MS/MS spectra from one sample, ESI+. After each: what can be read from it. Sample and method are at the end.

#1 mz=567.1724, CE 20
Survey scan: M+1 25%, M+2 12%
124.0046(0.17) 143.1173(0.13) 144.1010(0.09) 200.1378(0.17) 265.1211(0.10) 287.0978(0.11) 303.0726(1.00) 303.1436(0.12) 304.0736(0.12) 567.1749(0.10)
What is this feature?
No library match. No confident formula. Low-mass fragments fit 144.1010 C7H14NO2+, 143.1173 C7H15N2O+. RT 7.0 min.

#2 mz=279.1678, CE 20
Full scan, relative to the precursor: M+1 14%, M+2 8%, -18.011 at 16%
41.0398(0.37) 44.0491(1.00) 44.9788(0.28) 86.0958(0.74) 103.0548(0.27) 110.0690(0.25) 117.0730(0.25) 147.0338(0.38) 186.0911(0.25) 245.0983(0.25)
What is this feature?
Tentative composition C15H23N2O3+. RT 7.0 min.

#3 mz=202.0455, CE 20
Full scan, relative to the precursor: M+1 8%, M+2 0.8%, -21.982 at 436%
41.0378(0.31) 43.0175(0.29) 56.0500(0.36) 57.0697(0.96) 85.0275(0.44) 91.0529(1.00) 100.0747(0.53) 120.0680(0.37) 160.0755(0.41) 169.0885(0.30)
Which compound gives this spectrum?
The ion is C9H9NNaO3+. This ion alone may not settle the call. RT 7.0 min.

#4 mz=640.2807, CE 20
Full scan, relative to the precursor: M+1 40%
60.0441(0.19) [C2H6NO+] 86.0963(0.09) [C5H12N+] 420.2586(0.14) [C23H36N2O5+•] 464.2489(0.64) [C24H36N2O7+•] 465.2552(0.19) 632.3469(0.12) 633.0170(0.11) 638.0143(0.12) 638.6862(0.18) 640.2792(1.00) [C33H42N3O10+ precursor]
What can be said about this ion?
Tentative composition C33H42N3O10+. RT 7.0 min.

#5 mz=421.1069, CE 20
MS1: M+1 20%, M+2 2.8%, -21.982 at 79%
133.0988(0.16) 136.0723(0.11) 175.1096(0.12) [C12H15O+] 185.0185(0.12) 191.1424(0.20) [C13H19O+] 245.0759(1.00) [C12H14NaO4+] 246.0815(0.16) 277.0827(0.10) 367.0970(0.12) [C15H20NaO9+ (loss of C3H2O)] 421.1027(0.13) [C18H22NaO10+ precursor]
Which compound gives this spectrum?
C18H22NaO10+; most likely C18H22O10 as [M+Na]+. No structure assigned. Likely class: Organooxygen compounds. This ion alone may not settle the call. RT 7.0 min.

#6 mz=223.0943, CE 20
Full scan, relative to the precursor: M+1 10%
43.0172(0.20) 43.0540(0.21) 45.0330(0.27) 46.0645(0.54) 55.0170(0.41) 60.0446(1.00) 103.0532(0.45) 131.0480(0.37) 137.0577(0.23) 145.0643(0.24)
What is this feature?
Tentative composition C12H15O4+. May be an in-source fragment. RT 7.0 min.

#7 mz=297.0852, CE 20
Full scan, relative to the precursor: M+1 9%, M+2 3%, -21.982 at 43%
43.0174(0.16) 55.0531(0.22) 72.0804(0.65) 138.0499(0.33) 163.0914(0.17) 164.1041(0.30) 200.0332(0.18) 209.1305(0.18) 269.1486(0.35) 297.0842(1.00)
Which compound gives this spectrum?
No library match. No confident formula. Low-mass fragments fit 72.0804 C4H10N+, 43.0174 C2H3O+. RT 7.0 min.

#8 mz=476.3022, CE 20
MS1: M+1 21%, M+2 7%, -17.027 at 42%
43.0166(0.04) [C2H3O+] 45.0330(1.00) [C2H5O+] 89.0583(0.09) [C4H9O2+] 133.0848(0.19) [C6H13O3+] 177.1095(0.12) 297.0851(0.07) 298.0879(0.06) 300.1188(0.03) 459.2751(0.14) [C20H43O11+ (loss of NH3)] 460.2809(0.03)
Identity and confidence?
Likely decaethylene glycol, OCCOCCOCCOCCOCCOCCOCCOCCOCCOCCO or a close isomer (C20H42O11, [M+NH4]+). Likely class: Organooxygen compounds. RT 7.0 min.
Structure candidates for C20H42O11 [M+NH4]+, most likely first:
- decaethylene glycol, OCCOCCOCCOCCOCCOCCOCCOCCOCCOCCO (0.37)
- not listed (0.63)

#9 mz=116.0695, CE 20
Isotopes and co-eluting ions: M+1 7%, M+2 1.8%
41.9400(0.03) 46.0653(0.19) [C2H8N+ (loss of C3H2O2)] 63.0211(0.24) 64.0186(0.11) [C4H2N+ (loss of CH8O2)] 70.0647(1.00) [C4H8N+ (loss of CH2O2)]
Best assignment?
C5H10NO2+; most likely C5H9NO2 as [M+H]+. No structure assigned. Likely class: Carboxylic acids and derivatives. RT 7.1 min.
Structure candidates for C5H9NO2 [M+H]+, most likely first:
- Proline, O=C(O)C1CCCN1 (0.13)
- Allylglycine, C=CCC(N)C(=O)O (0.04)
- not listed (0.83)

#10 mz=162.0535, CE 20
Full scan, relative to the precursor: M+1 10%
41.0382(0.21) [C3H5+] 50.0145(0.18) [C4H2+•] 51.0231(0.46) [C4H3+] 53.0383(1.00) [C4H5+] 60.9853(0.17) 65.0388(0.16) [C5H5+ (loss of C4H3NO2)] 68.9964(0.15) [C3HO2+ (loss of C6H7N)] 77.0386(0.22) [C6H5+ (loss of C3H3NO2)] 105.0317(0.34) 162.0535(0.17) [C9H8NO2+ precursor]
Which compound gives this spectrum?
Tentative composition C9H8NO2+. RT 7.1 min.

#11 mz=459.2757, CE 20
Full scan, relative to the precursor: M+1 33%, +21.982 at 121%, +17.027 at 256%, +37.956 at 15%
45.0333(1.00) [C2H5O+] 61.0389(0.13) 62.0597(0.05) 89.0584(0.12) [C4H9O2+] 103.0370(0.08) 133.0758(0.05) 133.0842(0.10) [C6H13O3+] 177.1122(0.10) 223.0961(0.09) 224.1001(0.05)
Identity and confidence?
Tentatively decaethylene glycol, OCCOCCOCCOCCOCCOCCOCCOCCOCCOCCO or a related isomer (C20H42O11, [M+H]+). RT 7.1 min.
Structure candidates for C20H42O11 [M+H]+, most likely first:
- decaethylene glycol, OCCOCCOCCOCCOCCOCCOCCOCCOCCOCCO (0.34)
- not listed (0.66)

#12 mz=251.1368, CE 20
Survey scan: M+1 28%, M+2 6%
41.0380(0.79) [C3H5+] 43.0178(0.60) [C2H3O+] 45.0333(0.75) [C2H5O+] 56.0489(1.00) [C3H6N+] 57.0331(0.50) [C3H5O+] 60.0797(0.79) [C3H10N+] 94.0642(0.48) [C6H8N+] 118.0635(0.32) [C8H8N+] 120.0801(0.51) [C8H10N+] 148.1106(0.73) [C10H14N+]
Best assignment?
Tentatively COc1cc(C=CC(=O)NCCCN)ccc1O or a related isomer (C13H18N2O3, [M+H]+). Likely class: Cinnamic acids and derivatives. This scan alone may not settle the call. RT 7.1 min.
Structure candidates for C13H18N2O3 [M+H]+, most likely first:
- COc1cc(C=CC(=O)NCCCN)ccc1O (0.34)
- not listed (0.66)

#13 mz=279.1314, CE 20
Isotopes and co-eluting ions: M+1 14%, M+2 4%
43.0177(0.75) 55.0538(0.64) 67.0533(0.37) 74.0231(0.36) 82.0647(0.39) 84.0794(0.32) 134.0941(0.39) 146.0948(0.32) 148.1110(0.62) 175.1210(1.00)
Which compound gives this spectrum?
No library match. No confident formula. Low-mass fragments fit 148.1110 C10H14N+, 146.0948 C10H12N+, 82.0647 C5H8N+, 74.0231 C2H4NO2+, 67.0533 C5H7+, 55.0538 C4H7+, 43.0177 C2H3O+. RT 7.1 min.

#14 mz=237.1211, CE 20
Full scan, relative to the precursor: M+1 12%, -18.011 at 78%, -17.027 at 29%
42.0329(0.63) [C2H4N+] 44.0481(0.48) 45.0336(0.93) [C2H5O+] 53.0389(0.54) [C4H5+] 91.0553(0.51) 98.0947(0.60) 107.0578(0.48) 150.0969(0.74) 161.0702(1.00) [C9H9N2O+ (loss of C3H8O2)] 164.0699(0.51) [C9H10NO2+ (loss of C3H7NO)]
Best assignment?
Tentative composition C12H17N2O3+. RT 7.1 min.
Structure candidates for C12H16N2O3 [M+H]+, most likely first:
- Hexobarbital, CN1C(=O)NC(=O)C(C)(C2=CCCCC2)C1=O (0.30)
- Cyclobarbital, CCC1(C2=CCCCC2)C(=O)NC(=O)NC1=O (0.10)
- C=CCC1(CC=C)C(=O)N(C)C(=O)N(C)C1=O (0.03)
- not listed (0.57)

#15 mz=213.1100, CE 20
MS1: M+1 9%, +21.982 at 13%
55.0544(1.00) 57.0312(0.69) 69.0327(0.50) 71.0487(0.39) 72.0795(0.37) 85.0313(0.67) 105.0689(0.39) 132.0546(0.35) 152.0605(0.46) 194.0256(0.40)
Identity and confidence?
Tentative composition C11H17O4+. Much of the strong signal is not assigned to this ion. RT 7.1 min.

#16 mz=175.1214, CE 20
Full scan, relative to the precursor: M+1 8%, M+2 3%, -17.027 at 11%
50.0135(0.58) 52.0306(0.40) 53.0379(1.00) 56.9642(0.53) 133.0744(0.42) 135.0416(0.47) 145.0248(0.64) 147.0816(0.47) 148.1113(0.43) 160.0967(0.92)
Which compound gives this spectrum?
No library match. No confident formula. Losses from the precursor: HCN to 148.1113, C3H6 to 133.0744. Low-mass fragments fit 148.1113 C10H14N+, 53.0379 C4H5+. RT 7.1 min.

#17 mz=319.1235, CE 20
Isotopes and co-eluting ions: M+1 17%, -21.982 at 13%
55.0536(0.17) [C4H7+] 57.0332(0.13) [C3H5O+] 60.0799(0.13) [C3H10N+] 161.1062(0.13) [C10H13N2+] 188.0693(0.17) [C11H10NO2+] 215.1126(0.11) 231.1082(0.15) [C11H16N2NaO2+ (loss of C3H4O3)] 257.1232(0.13) [C13H18N2NaO2+ (loss of CH2O3)] 301.1117(0.28) 319.1239(1.00) [C14H20N2NaO5+ precursor]
What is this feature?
Tentative composition C14H20N2NaO5+. This ion alone may not settle the call. RT 7.1 min.

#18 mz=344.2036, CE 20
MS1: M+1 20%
55.0536(0.20) [C4H7+] 57.0334(0.30) [C3H5O+] 60.0805(0.88) [C3H10N+] 81.0687(0.20) [C6H9+] 85.0289(0.26) 137.0950(0.20) [C9H13O+] 165.0895(0.36) [C10H13O2+] 239.1254(0.40) [C13H19O4+] 285.1327(0.23) 344.2036(1.00) [C17H30NO6+ precursor]
What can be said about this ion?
C17H30NO6+; most likely C17H29NO6 as [M+H]+. No structure assigned. Likely class: Fatty Acyls. RT 7.1 min.

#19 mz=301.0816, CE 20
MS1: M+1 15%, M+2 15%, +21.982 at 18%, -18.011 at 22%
43.0169(0.32) [C2H3O+] 44.0495(0.31) [C2H6N+] 55.0539(0.77) [C4H7+] 56.0485(0.66) [C3H6N+] 67.0534(0.45) [C5H7+] 88.0393(0.40) [C3H6NO2+] 124.0202(0.28) [C6H6NS+] 138.0534(0.63) [C7H8NO2+] 170.0254(1.00) [C7H8NO2S+] 213.0682(0.46) [C9H13N2O2S+ (loss of C3H4O3)]
What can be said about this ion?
Tentative composition C12H17N2O5S+. This scan alone may not settle the call. RT 7.2 min.

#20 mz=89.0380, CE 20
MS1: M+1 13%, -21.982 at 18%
61.0069(0.20) 62.0148(0.36) 63.0228(1.00) [C5H3+ (loss of C2H2)] 63.5578(0.02) 63.8332(0.02)
Best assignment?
Tentative composition C7H5+. RT 7.2 min.

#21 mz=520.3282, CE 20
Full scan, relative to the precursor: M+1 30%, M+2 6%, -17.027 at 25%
45.0332(1.00) [C2H5O+] 46.0361(0.06) 89.0577(0.06) 133.0845(0.33) [C6H13O3+ (piece *CCOCCOCCO)] 177.1096(0.07) 222.1401(0.06) 309.1894(0.09) 503.3011(0.44) [C22H47O12+ (loss of NH3)] 504.3068(0.18) 520.3305(0.08) [C22H50NO12+ precursor]
What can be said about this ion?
[M+NH4]+ of C22H46O12, probably undecaethylene glycol, OCCOCCOCCOCCOCCOCCOCCOCCOCCOCCOCCO. RT 7.2 min.
Structure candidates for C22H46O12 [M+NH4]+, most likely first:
- undecaethylene glycol, OCCOCCOCCOCCOCCOCCOCCOCCOCCOCCOCCO (0.83)
- not listed (0.17)

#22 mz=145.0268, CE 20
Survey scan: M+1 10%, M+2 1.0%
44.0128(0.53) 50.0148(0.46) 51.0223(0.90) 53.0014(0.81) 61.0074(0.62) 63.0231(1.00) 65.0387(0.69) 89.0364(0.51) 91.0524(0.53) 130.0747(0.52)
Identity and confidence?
Tentative composition C9H5O2+. This scan alone may not settle the call. RT 7.2 min.

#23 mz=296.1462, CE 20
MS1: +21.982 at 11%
41.0380(0.34) [C3H5+] 43.0171(0.36) [C2H3O+] 53.0383(0.39) [C4H5+] 60.0440(0.32) [C2H6NO+] 85.0276(0.86) [C4H5O2+] 134.0950(0.31) [C9H12N+] 135.0421(0.45) [C8H7O2+] 148.1101(0.49) [C10H14N+] 237.0735(1.00) [C12H13O5+ (loss of C3H9N)] 255.1319(0.37)
Best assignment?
Tentative composition C15H22NO5+. RT 7.2 min.

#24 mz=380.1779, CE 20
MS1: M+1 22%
46.0282(0.22) [CH4NO+] 55.0534(0.37) [C4H7+] 57.0328(0.19) [C3H5O+] 70.0628(0.15) 72.0810(0.42) [C4H10N+] 91.0523(0.14) 169.0839(0.20) [C9H13O3+] 187.1057(1.00) [C8H15N2O3+] 188.1070(0.32) 215.1009(0.16) [C9H15N2O4+]
Best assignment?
Tentative composition C18H26N3O6+. This spectrum alone may not be enough to confirm it. RT 7.2 min.
Structure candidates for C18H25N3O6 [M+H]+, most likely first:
- Phe-Asp-Val, CC(C)C(NC(=O)C(CC(=O)O)NC(=O)C(N)Cc1ccccc1)C(=O)O (0.08)
- Val-Asp-Phe, CC(C)C(N)C(=O)NC(CC(=O)O)C(=O)NC(Cc1ccccc1)C(=O)O (0.04)
- not listed (0.88)

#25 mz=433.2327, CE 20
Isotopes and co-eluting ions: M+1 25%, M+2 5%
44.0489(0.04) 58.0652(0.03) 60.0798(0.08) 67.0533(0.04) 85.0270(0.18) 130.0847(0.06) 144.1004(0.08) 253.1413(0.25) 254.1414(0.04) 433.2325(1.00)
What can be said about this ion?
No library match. No confident formula. Low-mass fragments fit 144.1004 C7H14NO2+, 67.0533 C5H7+, 60.0798 C3H10N+, 58.0652 C3H8N+, 44.0489 C2H6N+. RT 7.2 min.

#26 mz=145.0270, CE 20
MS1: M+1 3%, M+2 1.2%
41.2023(0.23) 63.0223(1.00) [C5H3+ (loss of C4H2O2)] 127.4817(0.23) 134.9344(0.23)
What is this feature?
Tentative composition C9H5O2+. This scan alone may not settle the call. RT 7.2 min.

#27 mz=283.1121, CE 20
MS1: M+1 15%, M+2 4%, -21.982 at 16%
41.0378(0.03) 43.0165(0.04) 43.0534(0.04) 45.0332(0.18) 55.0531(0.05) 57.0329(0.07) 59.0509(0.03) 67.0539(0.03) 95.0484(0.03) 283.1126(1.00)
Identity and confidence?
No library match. No confident formula. Low-mass fragments fit 95.0484 C6H7O+, 67.0539 C5H7+, 57.0329 C3H5O+, 45.0332 C2H5O+, 43.0534 C3H7+, 41.0378 C3H5+. RT 7.2 min.

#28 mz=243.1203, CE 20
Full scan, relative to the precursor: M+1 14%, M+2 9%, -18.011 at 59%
41.0384(1.00) [C3H5+] 43.0176(0.48) [C2H3O+] 53.0391(0.25) [C4H5+] 55.0538(0.38) [C4H7+] 69.0699(0.91) [C5H9+] 73.0648(0.28) [C4H9O+] 81.0681(0.28) 125.0580(0.41) [C7H9O2+] 130.0482(0.30) 165.0887(0.39)
Best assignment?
Tentative composition C12H19O5+. RT 7.2 min.

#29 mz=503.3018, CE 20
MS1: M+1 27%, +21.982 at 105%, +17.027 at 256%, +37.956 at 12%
45.0331(1.00) [C2H5O+] 89.0585(0.10) [C4H9O2+ (piece *CCOCCO)] 112.0457(0.04) 133.0827(0.13) 145.0265(0.07) [C9H5O2+] 177.0531(0.59) [C10H9O3+] 177.1114(0.09) [C8H17O4+ (piece *CCOCCOCCOCCO)] 195.0628(0.04) [C10H11O4+] 313.1552(0.04) 327.1592(0.05)
Which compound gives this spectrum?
[M+H]+ of C22H46O12, probably undecaethylene glycol, OCCOCCOCCOCCOCCOCCOCCOCCOCCOCCOCCO. RT 7.2 min.
Structure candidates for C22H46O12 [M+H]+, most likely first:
- undecaethylene glycol, OCCOCCOCCOCCOCCOCCOCCOCCOCCOCCOCCO (0.83)
- not listed (0.17)

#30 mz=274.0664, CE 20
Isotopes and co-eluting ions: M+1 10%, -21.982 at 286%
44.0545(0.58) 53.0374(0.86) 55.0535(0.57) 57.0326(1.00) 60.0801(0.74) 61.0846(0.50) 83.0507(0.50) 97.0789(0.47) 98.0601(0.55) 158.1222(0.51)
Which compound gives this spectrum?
The ion is C12H13NNaO5+. This ion alone may not settle the call. RT 7.2 min.

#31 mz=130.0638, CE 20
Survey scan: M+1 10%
41.0379(0.25) [C3H5+ (loss of C6H3N)] 43.0183(0.16) 50.0139(0.19) [C4H2+•] 51.0213(0.65) 53.0387(1.00) [C4H5+ (loss of C5H3N)] 65.0373(0.25) [C5H5+ (loss of C4H3N)] 68.9337(0.24) 84.0437(0.27) 128.0626(0.36) 130.0608(0.17)
Best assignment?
The ion is C9H8N+. This scan alone may not settle the call. RT 7.2 min.

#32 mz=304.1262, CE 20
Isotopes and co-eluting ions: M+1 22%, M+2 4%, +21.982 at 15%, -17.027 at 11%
85.0275(0.03) 103.0532(0.03) 128.0483(0.02) 129.0649(0.03) 130.0638(1.00) [C9H8N+ indolylmethyl (quinolinium)] 131.0672(0.10) 147.0756(0.07) [C5H11N2O3+ (piece *NC(CCC(N)=O)C(=O)O)] 158.0585(0.04) 175.0846(0.03) 241.0943(0.02)
Best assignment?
[M+H]+ of C15H17N3O4, probably indol-3-ylacetylglutamine, NC(=O)CCC(NC(=O)Cc1c[nH]c2ccccc12)C(=O)O. RT 7.2 min.
Structure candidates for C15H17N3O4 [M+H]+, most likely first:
- indol-3-ylacetylglutamine, NC(=O)CCC(NC(=O)Cc1c[nH]c2ccccc12)C(=O)O (0.71)
- not listed (0.29)

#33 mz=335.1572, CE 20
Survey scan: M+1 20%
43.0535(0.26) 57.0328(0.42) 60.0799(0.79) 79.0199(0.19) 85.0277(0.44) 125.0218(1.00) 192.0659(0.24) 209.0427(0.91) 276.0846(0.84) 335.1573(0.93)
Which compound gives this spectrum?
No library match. No confident formula. Losses from the precursor: C3H9N to 276.0846. Low-mass fragments fit 85.0277 C4H5O2+, 60.0799 C3H10N+, 57.0328 C3H5O+, 43.0535 C3H7+. Often a marker: 85.0277 (the acylcarnitine marker); isomers are possible. RT 7.2 min.

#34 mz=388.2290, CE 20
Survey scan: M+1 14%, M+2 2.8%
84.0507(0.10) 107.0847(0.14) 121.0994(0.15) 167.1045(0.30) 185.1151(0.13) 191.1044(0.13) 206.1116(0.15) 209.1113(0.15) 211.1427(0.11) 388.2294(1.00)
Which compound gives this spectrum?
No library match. No confident formula. Low-mass fragments fit 107.0847 C8H11+. RT 7.3 min.

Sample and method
Sample origin: Homo sapiens
Mass spectrometer: Bruker TIMS tof MS
Extract: FASP residue (concentrate)
Material: urine
This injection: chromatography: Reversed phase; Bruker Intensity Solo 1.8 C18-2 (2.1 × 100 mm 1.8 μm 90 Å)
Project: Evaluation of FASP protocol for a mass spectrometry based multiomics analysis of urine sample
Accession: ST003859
